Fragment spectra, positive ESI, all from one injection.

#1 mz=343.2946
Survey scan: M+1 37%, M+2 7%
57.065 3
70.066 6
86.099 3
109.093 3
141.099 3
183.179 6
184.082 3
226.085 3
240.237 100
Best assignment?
Best ion formula, uncertain: C19H39N2O3+. Some main peaks are unassigned, so the spectrum may be mixed. Retention 169 s.

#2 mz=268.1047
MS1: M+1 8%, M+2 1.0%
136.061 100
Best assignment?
[M+H]+ of C10H13N5O4, probably Adenosine, Nc1ncnc2c1ncn2C1OC(CO)C(O)C1O. A better scan would help confirm this. Retention 170 s.
Possible structures for C10H13N5O4 [M+H]+ (probability): Adenosine, Nc1ncnc2c1ncn2C1OC(CO)C(O)C1O 0.73 | not listed 0.27

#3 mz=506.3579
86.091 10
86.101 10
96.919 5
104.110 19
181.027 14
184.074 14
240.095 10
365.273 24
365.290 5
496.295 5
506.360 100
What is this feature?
Best ion formula, uncertain: C26H53NO6P+. Retention 170 s.

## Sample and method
Organism or sample type: Homo sapiens
Acquired on: ABI Sciex 6600 TripleTOF
Strain: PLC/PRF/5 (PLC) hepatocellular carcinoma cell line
Genotype: wild type
Material: Cultured cells
Run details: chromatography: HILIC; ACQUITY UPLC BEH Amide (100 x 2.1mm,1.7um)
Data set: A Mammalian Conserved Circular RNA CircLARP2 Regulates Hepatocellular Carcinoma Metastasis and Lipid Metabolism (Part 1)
